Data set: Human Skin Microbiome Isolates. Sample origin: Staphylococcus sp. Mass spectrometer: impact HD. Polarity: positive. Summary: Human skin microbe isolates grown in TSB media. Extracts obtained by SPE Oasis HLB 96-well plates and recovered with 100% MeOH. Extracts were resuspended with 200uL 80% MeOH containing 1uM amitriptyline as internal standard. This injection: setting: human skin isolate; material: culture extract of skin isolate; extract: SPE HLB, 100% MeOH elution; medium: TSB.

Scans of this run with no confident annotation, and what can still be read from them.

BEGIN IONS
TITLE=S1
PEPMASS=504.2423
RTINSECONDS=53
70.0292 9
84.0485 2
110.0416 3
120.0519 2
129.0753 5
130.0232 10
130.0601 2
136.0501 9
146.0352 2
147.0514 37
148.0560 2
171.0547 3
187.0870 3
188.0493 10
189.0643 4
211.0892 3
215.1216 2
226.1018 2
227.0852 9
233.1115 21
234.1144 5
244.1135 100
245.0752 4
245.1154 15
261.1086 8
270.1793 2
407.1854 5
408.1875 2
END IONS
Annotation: Fragments with one fitting formula: 136.0501 C6H6N3O+, 70.0292 C3H4NO+.

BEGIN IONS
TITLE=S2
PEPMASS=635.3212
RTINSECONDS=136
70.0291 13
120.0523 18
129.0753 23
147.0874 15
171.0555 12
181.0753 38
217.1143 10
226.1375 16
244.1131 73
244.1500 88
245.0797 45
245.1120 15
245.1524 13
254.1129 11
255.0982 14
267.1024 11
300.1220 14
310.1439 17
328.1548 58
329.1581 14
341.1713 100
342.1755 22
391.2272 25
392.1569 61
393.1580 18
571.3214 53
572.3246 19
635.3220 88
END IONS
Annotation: Fragments with one fitting formula: 70.0291 C3H4NO+.

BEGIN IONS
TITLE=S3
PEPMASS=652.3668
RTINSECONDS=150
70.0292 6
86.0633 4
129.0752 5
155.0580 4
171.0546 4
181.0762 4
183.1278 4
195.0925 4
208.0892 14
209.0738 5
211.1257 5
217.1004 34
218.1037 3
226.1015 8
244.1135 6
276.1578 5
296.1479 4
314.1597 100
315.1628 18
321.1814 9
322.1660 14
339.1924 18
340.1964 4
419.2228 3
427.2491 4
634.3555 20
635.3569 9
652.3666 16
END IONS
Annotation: Losses from the precursor: H2O to 634.3555. Fragments with one fitting formula: 70.0292 C3H4NO+.

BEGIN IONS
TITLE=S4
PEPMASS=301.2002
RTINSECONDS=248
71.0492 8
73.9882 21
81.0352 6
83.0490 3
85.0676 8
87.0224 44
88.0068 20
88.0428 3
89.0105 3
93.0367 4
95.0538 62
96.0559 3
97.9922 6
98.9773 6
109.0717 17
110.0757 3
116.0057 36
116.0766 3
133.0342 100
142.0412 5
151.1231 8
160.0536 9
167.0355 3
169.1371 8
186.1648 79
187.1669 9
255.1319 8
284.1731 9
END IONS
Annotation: Fragments with one fitting formula: 151.1231 C9H15N2+, 71.0492 C4H7O+.

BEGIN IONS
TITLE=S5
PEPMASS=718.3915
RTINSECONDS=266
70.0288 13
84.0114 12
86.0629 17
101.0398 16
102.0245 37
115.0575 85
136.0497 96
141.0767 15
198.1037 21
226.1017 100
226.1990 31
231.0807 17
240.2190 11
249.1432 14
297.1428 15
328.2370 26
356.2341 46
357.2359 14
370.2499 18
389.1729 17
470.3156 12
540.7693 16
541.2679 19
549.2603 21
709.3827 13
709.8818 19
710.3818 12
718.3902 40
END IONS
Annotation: Fragments with one fitting formula: 141.0767 C5H9N4O+, 70.0288 C3H4NO+.

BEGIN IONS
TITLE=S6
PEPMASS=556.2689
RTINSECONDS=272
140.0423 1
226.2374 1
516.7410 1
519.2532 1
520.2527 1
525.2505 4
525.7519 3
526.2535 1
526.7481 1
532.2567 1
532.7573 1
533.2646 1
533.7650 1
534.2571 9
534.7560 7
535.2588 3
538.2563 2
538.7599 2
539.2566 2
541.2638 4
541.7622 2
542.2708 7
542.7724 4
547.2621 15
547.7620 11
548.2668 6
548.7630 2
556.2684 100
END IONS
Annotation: Losses from the precursor: H2O to 538.2563.
